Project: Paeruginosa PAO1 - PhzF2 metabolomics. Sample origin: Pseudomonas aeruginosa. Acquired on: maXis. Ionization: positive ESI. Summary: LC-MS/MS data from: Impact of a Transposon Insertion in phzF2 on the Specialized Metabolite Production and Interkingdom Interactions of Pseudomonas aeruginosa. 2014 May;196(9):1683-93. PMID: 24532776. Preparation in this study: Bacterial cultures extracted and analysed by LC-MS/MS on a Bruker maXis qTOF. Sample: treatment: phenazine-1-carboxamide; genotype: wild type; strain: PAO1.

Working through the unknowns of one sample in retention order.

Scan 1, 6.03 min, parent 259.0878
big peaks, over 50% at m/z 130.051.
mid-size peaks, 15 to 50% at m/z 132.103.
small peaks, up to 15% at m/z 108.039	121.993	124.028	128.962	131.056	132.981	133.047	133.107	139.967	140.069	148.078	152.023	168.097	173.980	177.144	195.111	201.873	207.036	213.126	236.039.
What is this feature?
Formula candidates: C9H15N4O3S+, score 0.11.

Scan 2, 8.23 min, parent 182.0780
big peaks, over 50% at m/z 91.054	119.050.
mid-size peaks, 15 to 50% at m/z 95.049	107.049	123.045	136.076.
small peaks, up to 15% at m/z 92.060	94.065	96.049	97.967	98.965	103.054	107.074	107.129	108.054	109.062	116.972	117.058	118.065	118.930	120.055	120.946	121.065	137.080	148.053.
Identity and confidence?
Unknown.

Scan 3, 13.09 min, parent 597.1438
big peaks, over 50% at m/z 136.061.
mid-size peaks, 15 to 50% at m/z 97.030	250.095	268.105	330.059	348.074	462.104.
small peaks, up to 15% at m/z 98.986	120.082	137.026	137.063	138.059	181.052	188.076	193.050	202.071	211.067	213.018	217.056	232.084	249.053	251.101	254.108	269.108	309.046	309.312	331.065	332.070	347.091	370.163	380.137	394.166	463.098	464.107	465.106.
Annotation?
By mass alone: 120.082 C8H10N+, 97.030 C5H5O2+.

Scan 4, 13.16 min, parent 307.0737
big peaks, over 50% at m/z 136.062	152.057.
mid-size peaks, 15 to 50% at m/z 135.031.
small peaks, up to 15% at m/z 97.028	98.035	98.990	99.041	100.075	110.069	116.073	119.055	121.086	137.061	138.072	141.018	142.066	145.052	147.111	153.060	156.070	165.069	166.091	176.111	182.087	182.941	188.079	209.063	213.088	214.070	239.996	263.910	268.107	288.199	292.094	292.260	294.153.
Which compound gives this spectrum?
Formula candidates: C12H14F3N2O2S+, score 0.09.

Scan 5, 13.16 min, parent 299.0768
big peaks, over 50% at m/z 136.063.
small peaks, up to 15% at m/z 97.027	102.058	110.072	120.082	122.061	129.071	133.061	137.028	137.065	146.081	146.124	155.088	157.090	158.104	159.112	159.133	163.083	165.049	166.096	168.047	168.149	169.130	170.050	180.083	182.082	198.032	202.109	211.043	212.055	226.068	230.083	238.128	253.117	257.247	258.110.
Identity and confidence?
By mass alone: 146.081 C6H12NO3+, 129.071 C10H9+, 120.082 C8H10N+.

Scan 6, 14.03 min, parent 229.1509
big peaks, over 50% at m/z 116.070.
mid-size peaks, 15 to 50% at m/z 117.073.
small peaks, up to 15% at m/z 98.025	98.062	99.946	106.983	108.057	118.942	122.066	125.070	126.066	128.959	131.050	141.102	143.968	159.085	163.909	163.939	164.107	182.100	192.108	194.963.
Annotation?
Unknown.

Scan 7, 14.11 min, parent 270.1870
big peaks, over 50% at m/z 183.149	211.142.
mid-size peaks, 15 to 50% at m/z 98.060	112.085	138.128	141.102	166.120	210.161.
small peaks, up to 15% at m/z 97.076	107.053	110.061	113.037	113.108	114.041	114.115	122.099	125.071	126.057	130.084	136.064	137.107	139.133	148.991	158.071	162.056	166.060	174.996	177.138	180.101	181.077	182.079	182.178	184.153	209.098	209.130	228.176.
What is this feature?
By mass alone: 110.061 C6H8NO+.

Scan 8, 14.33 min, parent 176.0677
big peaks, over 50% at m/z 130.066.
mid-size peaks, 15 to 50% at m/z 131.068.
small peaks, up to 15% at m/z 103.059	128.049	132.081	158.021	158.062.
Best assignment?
Unknown.

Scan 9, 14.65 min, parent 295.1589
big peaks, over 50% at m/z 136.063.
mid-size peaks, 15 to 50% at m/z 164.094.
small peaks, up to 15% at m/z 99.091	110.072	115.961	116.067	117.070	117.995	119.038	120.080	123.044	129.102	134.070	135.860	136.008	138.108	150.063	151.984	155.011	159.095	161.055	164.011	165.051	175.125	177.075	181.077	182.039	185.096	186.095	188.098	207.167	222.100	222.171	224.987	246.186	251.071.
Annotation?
By mass alone: 99.091 C5H11N2+. Formula candidates: C16H24ClN2O+, score 0.24.

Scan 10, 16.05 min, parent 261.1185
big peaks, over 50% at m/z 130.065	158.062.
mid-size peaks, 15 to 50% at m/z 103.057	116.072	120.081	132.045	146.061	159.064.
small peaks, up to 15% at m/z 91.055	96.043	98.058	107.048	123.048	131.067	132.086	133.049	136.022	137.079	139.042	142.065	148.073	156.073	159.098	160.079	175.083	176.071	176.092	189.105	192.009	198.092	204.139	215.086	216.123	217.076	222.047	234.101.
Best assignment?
By mass alone: 130.065 C9H8N+, 120.081 C8H10N+, 116.072 C5H10NO2+. Formula candidates: C13H17N4S+, score 0.34.

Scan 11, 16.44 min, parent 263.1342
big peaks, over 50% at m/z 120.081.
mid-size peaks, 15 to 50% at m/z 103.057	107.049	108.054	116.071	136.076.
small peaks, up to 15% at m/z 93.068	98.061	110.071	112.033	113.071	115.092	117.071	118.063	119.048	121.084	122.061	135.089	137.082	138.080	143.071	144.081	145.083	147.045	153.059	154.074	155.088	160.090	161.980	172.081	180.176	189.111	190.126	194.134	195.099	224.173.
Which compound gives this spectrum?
By mass alone: 120.081 C8H10N+, 117.071 C9H9+, 116.071 C5H10NO2+.

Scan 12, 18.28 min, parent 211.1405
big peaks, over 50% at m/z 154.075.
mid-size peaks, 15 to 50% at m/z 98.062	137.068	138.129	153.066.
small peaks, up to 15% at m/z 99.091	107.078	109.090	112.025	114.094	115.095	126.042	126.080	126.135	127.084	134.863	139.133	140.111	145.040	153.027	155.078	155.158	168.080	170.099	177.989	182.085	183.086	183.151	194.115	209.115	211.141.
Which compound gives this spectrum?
By mass alone: 138.129 C9H16N+, 99.091 C5H11N2+.

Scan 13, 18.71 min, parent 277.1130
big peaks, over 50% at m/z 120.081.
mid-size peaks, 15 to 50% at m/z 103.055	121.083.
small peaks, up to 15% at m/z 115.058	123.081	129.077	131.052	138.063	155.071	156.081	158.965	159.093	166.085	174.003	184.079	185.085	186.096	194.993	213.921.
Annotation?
By mass alone: 103.055 C8H7+. Formula candidates: C13H17N4OS+, score 0.21.

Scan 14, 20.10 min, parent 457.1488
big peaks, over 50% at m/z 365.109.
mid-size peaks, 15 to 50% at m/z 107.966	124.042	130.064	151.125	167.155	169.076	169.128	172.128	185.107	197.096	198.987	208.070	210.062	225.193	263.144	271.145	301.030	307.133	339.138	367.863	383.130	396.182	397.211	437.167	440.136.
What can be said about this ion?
By mass alone: 167.155 C10H19N2+, 151.125 C9H15N2+.

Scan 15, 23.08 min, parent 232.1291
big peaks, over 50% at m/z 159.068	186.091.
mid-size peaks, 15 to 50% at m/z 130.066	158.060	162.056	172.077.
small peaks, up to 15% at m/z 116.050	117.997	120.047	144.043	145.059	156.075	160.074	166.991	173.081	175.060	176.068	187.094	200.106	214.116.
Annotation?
No confident match or formula.

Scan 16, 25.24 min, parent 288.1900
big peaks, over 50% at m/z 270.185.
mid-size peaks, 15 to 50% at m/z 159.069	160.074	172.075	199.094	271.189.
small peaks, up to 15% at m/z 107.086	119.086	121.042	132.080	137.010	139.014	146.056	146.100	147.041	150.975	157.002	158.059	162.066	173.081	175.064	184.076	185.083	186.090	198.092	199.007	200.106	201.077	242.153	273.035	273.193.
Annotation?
By mass alone: 107.086 C8H11+.
